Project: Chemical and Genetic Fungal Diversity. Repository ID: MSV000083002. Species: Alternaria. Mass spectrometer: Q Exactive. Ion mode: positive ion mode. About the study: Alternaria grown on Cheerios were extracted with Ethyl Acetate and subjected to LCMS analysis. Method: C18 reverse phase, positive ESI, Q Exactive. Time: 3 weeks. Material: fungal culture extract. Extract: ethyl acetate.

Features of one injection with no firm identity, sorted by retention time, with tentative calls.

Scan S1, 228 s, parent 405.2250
Top (above 50% of base peak): 405.2245 [C21H34NaO6+ precursor]
High (20-50%): 247.1669 [C14H24NaO2+]
Mid (5-20%): 387.2144 [C21H32NaO5+]
Low (below 5%): 118.0321 163.0365 [C7H8NaO3+] 248.1702
Best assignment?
Ion C21H34NaO6+, likely [M+Na]+ of C21H34O6; structure open. Likely class: Prenol lipids.
Chance of each structure for C21H34O6 [M+Na]+: BCA 6, CC(CCC(O)C(C)(C)O)C1=CCC(C)(O)C1CC1=C(O)C(O)CCC1=O: 10%; Bicycloalternarene B, CC(=CCCC(C)(O)C1CC2=C(CCC(O)C2=O)O1)CCC(O)C(C)(C)O: 5%; Bicycloalternarene A, CC(C)=CCCC(C)(O)C(O)CCC(C)(O)C1CC2=C(CCC(O)C2=O)O1: 4%; none of these: 81%

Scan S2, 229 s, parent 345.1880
Top (above 50% of base peak): 163.0726 177.0883 207.0989
Mid (5-20%): 239.1252 [C11H20NaO4+] 269.1357 [C12H22NaO5+]
Low (below 5%): 178.0924
Annotation?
Ion formula probably C15H30NaO7+. Another ion of the same compound would help confirm this.

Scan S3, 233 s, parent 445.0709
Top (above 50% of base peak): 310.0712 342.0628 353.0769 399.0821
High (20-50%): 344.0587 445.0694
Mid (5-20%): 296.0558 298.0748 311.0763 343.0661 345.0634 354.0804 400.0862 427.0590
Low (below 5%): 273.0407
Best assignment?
Candidate ion formulas, none certain: C20H17N2O8S+ (87% of fragment height). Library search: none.

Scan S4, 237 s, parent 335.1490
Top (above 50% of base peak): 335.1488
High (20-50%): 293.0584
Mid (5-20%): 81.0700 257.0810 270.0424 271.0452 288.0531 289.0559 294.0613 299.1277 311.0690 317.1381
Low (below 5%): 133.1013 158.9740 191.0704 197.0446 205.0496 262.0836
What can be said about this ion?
Ion C18H23O6+, likely [M+H]+ of C18H22O6; structure open.

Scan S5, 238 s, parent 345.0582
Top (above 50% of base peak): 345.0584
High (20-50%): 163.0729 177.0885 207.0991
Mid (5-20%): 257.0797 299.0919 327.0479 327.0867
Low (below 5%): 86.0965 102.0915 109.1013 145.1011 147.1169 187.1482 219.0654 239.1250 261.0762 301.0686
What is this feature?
Ion C15H14NaO8+, likely [M+Na]+ of C15H14O8; structure open.

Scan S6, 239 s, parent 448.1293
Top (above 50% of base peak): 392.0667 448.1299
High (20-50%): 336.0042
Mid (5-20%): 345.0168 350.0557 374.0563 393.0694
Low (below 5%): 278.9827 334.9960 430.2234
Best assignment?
Likely metal adduct ion.

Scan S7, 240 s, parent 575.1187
Top (above 50% of base peak): 487.1388 [C28H23O8+] 513.1181 [C29H21O9+] 557.1075 [C30H21O11+]
High (20-50%): 439.1180 [C27H19O6+] 449.1021 [C28H17O6+] 451.1201 467.1123 [C28H19O7+] 477.0970 [C29H17O7+] 495.1075 [C29H19O8+] 539.0977 [C30H19O10+]
Mid (5-20%): 297.0756 [C17H13O5+] 311.0547 [C17H11O6+] 433.1080 [C28H17O5+] 465.0969 [C28H17O7+] 469.1290 [C28H21O7+] 478.1022 493.0894 514.1218
What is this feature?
Ion C30H23O12+, likely [M+H]+ of C30H22O12; structure open.

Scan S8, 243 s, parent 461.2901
Top (above 50% of base peak): 425.2684 [C27H37O4+] 461.2901 [C27H41O6+ precursor]
High (20-50%): 337.2161 407.2579 [C27H35O3+] 443.2789 [C27H39O5+]
Mid (5-20%): 85.0648 [C5H9O+] 113.0597 [C6H9O2+] 311.2006 [C21H27O2+] 329.2110 [C21H29O3+] 357.2060 [C22H29O4+] 389.2471 [C27H33O2+] 408.2611 426.2719 444.2830
Low (below 5%): 123.0804 [C8H11O+] 173.0964 [C12H13O+] 217.1587 [C15H21O+] 319.2059
Identity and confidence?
Ion C27H41O6+, likely [M+H]+ of C27H40O6; structure open. Likely class: Steroids and steroid derivatives.

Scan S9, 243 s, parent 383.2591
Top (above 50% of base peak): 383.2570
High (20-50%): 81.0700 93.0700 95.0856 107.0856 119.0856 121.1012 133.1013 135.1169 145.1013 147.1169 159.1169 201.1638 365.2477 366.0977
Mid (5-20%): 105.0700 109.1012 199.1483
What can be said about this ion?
Losses from the precursor: H2O to 365.2477. By mass alone: 159.1169 C12H15+, 147.1169 C11H15+, 145.1013 C11H13+, 135.1169 C10H15+, 133.1013 C10H13+, 121.1012 C9H13+, 119.0856 C9H11+, 109.1012 C8H13+, 107.0856 C8H11+, 105.0700 C8H9+, 95.0856 C7H11+, 93.0700 C7H9+, 81.0700 C6H9+. Formula: undetermined. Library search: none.

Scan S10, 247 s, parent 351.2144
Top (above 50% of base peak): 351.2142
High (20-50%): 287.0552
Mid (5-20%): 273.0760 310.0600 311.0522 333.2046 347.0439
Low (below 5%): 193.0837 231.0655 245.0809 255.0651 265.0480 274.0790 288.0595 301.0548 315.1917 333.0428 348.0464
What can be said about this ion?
The ion is C18H32NaO5+. A better scan would help confirm this.

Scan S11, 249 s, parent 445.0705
Top (above 50% of base peak): 427.0592 [C20H15N2O7S+] 445.0696 [C20H17N2O8S+ precursor]
High (20-50%): 370.0377 [C18H12NO6S+]
Mid (5-20%): 282.0759 [C16H12NO4+] 298.0516 314.0483 [C16H12NO4S+] 326.0462 342.0427 [C17H12NO5S+] 381.0538 [C19H13N2O5S+] 399.0639 [C19H15N2O6S+] 426.2719 427.2826 428.0627
Low (below 5%): 107.0604 [C6H7N2+] 285.0210 [C15H9O4S+] 296.0369 [C16H10NO3S+] 353.0595 [C18H13N2O4S+] 366.0846
Which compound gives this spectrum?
Ion formula probably C20H17N2O8S+.

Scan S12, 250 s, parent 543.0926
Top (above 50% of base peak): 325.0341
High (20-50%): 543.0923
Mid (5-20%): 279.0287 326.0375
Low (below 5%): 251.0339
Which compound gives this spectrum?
Candidate ion formulas, none certain: C29H19O11+ (97% of fragment height). Top candidate: [M+H]+ of C29H18O11. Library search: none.

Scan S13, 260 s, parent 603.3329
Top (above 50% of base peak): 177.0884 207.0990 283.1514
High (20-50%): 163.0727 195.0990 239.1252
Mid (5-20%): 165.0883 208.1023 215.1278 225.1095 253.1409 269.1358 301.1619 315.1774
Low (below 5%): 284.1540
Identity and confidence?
Formula: undetermined. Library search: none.

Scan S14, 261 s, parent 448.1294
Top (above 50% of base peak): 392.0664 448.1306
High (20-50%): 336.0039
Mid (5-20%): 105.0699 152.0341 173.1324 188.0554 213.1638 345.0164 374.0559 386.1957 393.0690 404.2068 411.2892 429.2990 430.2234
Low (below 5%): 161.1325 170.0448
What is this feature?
Losses from the precursor: C4H8 to 392.0664. By mass alone: 173.1324 C13H17+, 105.0699 C8H9+. Formula: undetermined. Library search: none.

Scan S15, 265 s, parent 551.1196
Top (above 50% of base peak): 551.1188 [C28H23O12+ precursor]
Mid (5-20%): 243.0652 [C14H11O4+] 273.0394 [C14H9O6+] 487.1016 [C27H19O9+] 505.1128 [C27H21O10+] 515.0970 [C28H19O10+] 533.1068 [C28H21O11+]
Low (below 5%): 215.0702 [C13H11O3+] 217.0498 [C12H9O4+] 225.0547 [C14H9O3+] 259.0603 [C14H11O5+] 273.0749 [C15H13O5+] 315.0501 [C16H11O7+] 341.0293 [C17H9O8+] 421.1067 [C27H17O5+] 497.0861 [C28H17O9+] 516.1002 534.1085
Which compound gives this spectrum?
Ion C28H23O12+, likely [M+H]+ of C28H22O12; structure open.

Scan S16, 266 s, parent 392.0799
Top (above 50% of base peak): 86.0601 [C4H8NO+] 305.0115 [C14H9O6S+]
High (20-50%): 118.0322 [C4H8NOS+] 333.0428 [C16H13O6S+] 350.0693 [C16H16NO6S+] 392.0797 [C18H18NO7S+ precursor]
Mid (5-20%): 149.0235 [C8H5O3+] 177.0884 207.0990 249.0216 [C12H9O4S+] 283.1515 306.0147 334.0460
Low (below 5%): 120.0478 [C4H10NOS+] 273.0397 [C14H9O6+] 277.0166 [C13H9O5S+]
Identity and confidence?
Ion C18H18NO7S+, likely [M+H]+ of C18H17NO7S; structure open.

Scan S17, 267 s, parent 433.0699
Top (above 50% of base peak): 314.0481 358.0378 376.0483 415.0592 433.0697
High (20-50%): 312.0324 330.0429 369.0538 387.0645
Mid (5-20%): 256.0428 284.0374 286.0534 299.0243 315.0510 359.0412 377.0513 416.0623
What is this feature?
Probably not a sample metabolite as such: iron adduct ion, FeC18H21N2O7+.

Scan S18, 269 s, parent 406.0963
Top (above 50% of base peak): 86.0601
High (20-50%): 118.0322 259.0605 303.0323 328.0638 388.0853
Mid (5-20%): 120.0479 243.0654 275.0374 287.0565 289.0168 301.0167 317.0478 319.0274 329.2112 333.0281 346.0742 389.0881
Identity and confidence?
Losses from the precursor: H2O to 388.0853, C2H4O2 to 346.0742. Candidate ion formulas, none certain: C19H20NO7S+ (83% of fragment height). Top candidate: [M+H]+ of C19H19NO7S. If C19H20NO7S+: peaks explained: 388.0853 C19H18NO6S+, 346.0742 C17H16NO5S+, 328.0638 C17H14NO4S+, 319.0274 C15H11O6S+, 317.0478 C16H13O5S+, 303.0323 C15H11O5S+, 301.0167 C15H9O5S+, 289.0168 C14H9O5S+, 275.0374 C14H11O4S+, 259.0605 C14H11O5+, 243.0654 C14H11O4+, 120.0479 C4H10NOS+, 118.0322 C4H8NOS+, 86.0601 C4H8NO+. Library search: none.

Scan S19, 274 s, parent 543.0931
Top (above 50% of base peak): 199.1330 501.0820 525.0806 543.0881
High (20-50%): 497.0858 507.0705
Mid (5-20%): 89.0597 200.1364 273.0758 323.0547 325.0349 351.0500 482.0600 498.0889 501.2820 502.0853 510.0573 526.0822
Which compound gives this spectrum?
Losses from the precursor: C2H2O to 501.0820. Candidate ion formulas, none certain: C29H19O11+ (70% of fragment height). Top candidate: [M+H]+ of C29H18O11. If C29H19O11+: assigned ions: 525.0806 C29H17O10+, 507.0705 C29H15O9+, 501.0820 C27H17O10+, 497.0858 C28H17O9+, 351.0500 C19H11O7+, 325.0349 C17H9O7+, 323.0547 C18H11O6+. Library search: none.

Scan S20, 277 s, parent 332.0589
Top (above 50% of base peak): 314.0481 [C16H12NO4S+]
High (20-50%): 332.0586 [C16H14NO5S+ precursor]
Mid (5-20%): 315.0512
What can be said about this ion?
Ion formula probably C16H14NO5S+.
Chance of each structure for C16H13NO5S [M+H]+: Altenusinoide B, COc1cc(O)c(C(=O)O)c(-c2cc(O)c3ncsc3c2C)c1: 17%; Altenusinoide A, COc1cc(O)c(C(=O)O)c(-c2c(C)cc(O)c3ncsc23)c1: 10%; none of these: 73%

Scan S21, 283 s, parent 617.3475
Top (above 50% of base peak): 165.0884 [C6H9N6+] 177.0883 [C7H9N6+] 195.0990 [C7H11N6O+] 207.0990 [C8H11N6O+]
High (20-50%): 283.1514 [C11H19N6O3+]
Mid (5-20%): 163.0727 [C6H7N6+] 239.1251 [C9H15N6O2+] 253.1407 [C10H17N6O2+] 271.1514 [C10H19N6O3+] 289.1620 [C10H21N6O4+] 301.1618 [C11H21N6O4+] 377.2138 [C14H29N6O6+]
Low (below 5%): 208.1022 269.1355 [C10H17N6O3+]
Which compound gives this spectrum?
Ion formula probably C23H45N12O8+.
Chance of each structure for C23H44N12O8 [M+H]+: COCN(COC)c1nc(NCNc2nc(N(COC)COC)nc(N(COC)COC)n2)nc(N(COC)COC)n1: 21%; none of these: 79%

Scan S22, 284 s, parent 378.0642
Top (above 50% of base peak): 342.0430 [C17H12NO5S+]
High (20-50%): 360.0537 [C17H14NO6S+]
Mid (5-20%): 314.0485 [C16H12NO4S+] 343.0463 378.0640 [C17H16NO7S+ precursor]
Low (below 5%): 361.0578
Best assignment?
Ion formula probably C17H16NO7S+.

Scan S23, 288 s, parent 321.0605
Top (above 50% of base peak): 231.0653 [C13H11O4+]
High (20-50%): 277.0710 [C14H13O6+] 303.0495 [C15H11O7+] 321.0613 [C15H13O8+ precursor]
Mid (5-20%): 137.0598 [C8H9O2+] 163.1117 203.0704 [C12H11O3+] 204.0780 217.0859 219.0652 [C12H11O4+] 229.0498 [C13H9O4+] 232.0689 233.0808 [C13H13O4+] 243.0654 [C14H11O4+] 261.0757 275.0583 285.1489 303.1594
Which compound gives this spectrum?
[M+H]+ of C15H12O8; a weak lead is alternarian acid, COc1cc(O)c(C(=O)O)c(-c2c(C)cc(C(=O)O)oc2=O)c1 or something close to it.
Chance of each structure for C15H12O8 [M+H]+: alternarian acid, COc1cc(O)c(C(=O)O)c(-c2c(C)cc(C(=O)O)oc2=O)c1: 10%; Alternatain B, COc1cc(O)c(C(=O)O)c(-c2cc(=O)oc(C(=O)O)c2C)c1: 5%; none of these: 85%

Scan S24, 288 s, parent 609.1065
Top (above 50% of base peak): 273.0758 [C15H13O5+] 289.0707 [C15H13O6+] 303.0321 [C15H11O5S+]
High (20-50%): 272.0675 [C15H12O5+•] 298.0710 319.0270 [C15H11O6S+]
Mid (5-20%): 231.0659 [C13H11O4+] 243.0647 [C14H11O4+] 259.0418 [C14H11O3S+] 271.0603 [C15H11O5+] 272.0928 274.0790 275.0362 277.0531 [C14H13O4S+] 288.0636 290.0742 291.0322 [C14H11O5S+] 304.0372
Annotation?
Ion C30H25O12S+, likely [M+H]+ of C30H24O12S; structure open.

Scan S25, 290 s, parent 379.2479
Top (above 50% of base peak): 343.0462 343.2267 [C22H31O3+]
High (20-50%): 95.0492 [C6H7O+] 109.1013 [C8H13+] 121.1013 [C9H13+] 123.0441 [C7H7O2+] 155.0703 [C8H11O3+] 187.1483 [C14H19+] 189.1639 [C14H21+] 344.0422 361.0576 361.2381 [C22H33O4+]
Mid (5-20%): 119.0855 [C9H11+] 133.1011 [C10H13+] 145.1013 [C11H13+] 147.1169 [C11H15+] 235.1323 [C14H19O3+] 311.2007 [C21H27O2+]
What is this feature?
Ion C22H35O5+, likely [M+H]+ of C22H34O5; structure open. Likely class: Prenol lipids.
